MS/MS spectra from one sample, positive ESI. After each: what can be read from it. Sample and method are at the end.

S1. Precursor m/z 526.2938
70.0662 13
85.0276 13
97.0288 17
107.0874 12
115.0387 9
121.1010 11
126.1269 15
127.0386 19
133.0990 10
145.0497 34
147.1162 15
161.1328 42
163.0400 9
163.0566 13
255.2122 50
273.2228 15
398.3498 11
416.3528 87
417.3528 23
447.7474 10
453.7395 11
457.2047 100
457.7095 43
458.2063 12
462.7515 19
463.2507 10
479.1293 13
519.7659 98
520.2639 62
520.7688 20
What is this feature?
Low-mass fragments fit 161.1328 C12H17+, 147.1162 C11H15+, 127.0386 C6H7O3+, 126.1269 C8H16N+, 121.1010 C9H13+, 115.0387 C5H7O3+, 97.0288 C5H5O2+, 85.0276 C4H5O2+. Retention 4.6 min.

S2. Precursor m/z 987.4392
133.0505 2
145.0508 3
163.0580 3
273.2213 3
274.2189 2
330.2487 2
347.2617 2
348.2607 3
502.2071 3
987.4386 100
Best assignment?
Composition C45H72NaO22+; not identified further. This ion alone may not settle the call. Retention 5.0 min.

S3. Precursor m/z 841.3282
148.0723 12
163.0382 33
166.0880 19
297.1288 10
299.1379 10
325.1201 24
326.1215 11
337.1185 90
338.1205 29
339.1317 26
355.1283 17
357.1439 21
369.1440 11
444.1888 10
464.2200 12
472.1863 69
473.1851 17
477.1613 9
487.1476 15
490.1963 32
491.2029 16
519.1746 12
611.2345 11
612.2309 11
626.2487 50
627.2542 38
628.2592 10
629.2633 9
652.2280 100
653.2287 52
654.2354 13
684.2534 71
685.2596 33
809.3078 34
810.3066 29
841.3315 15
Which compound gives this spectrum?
Tentative composition C44H49N4O13+. Retention 5.0 min.
Peak formulas, by exact mass: 841.3315 = C44H49N4O13+ precursor; 810.3066 = C43H46N4O12+•; 684.2534 = C37H38N3O10+; 652.2280 = C36H34N3O9+; 627.2542 = C32H39N2O11+; 626.2487 = C35H36N3O8+; 611.2345 = C30H35N4O10+; 519.1746 = C28H27N2O8+; 491.2029 = C24H31N2O9+; 490.1963 = C27H28N3O6+; 487.1476 = C27H23N2O7+; 472.1863 = C27H26N3O5+; 444.1888 = C23H28N2O7+•; 369.1440 = C20H21N2O5+; 357.1439 = C19H21N2O5+; 355.1283 = C19H19N2O5+; 339.1317 = C16H21NO7+•; 325.1201 = C21H15N3O+•; 299.1379 = C17H19N2O3+; 297.1288 = C10H21N2O8+; 163.0382 = C9H7O3+; 148.0723 = C4H10N3O3+

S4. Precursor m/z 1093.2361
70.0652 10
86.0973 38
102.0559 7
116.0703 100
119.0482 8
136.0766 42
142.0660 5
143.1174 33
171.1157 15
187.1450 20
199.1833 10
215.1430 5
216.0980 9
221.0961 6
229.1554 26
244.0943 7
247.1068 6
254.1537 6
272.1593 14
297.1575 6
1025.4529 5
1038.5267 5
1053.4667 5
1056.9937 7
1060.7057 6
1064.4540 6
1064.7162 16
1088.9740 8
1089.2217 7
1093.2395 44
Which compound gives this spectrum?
Low-mass fragments fit 116.0703 C5H10NO2+, 70.0652 C4H8N+. Retention 5.3 min.

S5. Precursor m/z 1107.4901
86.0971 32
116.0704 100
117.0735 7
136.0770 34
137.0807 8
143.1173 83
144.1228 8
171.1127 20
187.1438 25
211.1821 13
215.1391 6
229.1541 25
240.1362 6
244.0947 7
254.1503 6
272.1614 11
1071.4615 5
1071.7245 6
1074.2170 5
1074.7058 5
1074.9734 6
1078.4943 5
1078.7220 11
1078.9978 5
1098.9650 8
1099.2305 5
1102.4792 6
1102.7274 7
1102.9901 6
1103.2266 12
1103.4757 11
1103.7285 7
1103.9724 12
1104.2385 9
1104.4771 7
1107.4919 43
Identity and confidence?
Low-mass fragments fit 171.1127 C8H15N2O2+, 116.0704 C5H10NO2+. Retention 5.3 min.

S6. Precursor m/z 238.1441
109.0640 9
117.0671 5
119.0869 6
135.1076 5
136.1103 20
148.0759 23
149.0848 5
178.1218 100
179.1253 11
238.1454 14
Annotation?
Likely formula C13H19NO3 ([M+H]+, ion C13H20NO3+). Retention 5.4 min.
Peak formulas, by exact mass: 238.1454 = C13H20NO3+ precursor; 178.1218 = C11H16NO+; 148.0759 = C9H10NO+; 109.0640 = C7H9O+

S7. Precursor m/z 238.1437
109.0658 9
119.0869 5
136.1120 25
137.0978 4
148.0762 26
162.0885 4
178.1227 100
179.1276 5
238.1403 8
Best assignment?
Likely formula C13H19NO3 ([M+H]+, ion C13H20NO3+). Retention 5.5 min.
Peak formulas, by exact mass: 178.1227 = C11H16NO+; 148.0762 = C9H10NO+; 136.1120 = C9H14N+

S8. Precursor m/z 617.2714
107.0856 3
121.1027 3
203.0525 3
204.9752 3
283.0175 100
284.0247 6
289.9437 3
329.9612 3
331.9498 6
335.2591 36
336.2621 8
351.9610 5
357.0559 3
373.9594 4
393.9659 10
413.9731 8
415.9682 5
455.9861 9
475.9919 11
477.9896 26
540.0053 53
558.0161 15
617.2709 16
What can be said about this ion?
Likely formula C27H47O12P ([M+Na]+, ion C27H47NaO12P+). Class: Glycerophospholipids. Retention 6.1 min.
Peak formulas, by exact mass: 617.2709 = C27H47NaO12P+ precursor; 335.2591 = C21H35O3+; 283.0175 = C6H13NaO9P+

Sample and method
Source given for the study: food metagenome
MS platform: maXis
Method: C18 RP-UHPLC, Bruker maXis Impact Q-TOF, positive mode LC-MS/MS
Material: food and beverage
Extract: ethanol
Title: Global Foodomics dataset 3500
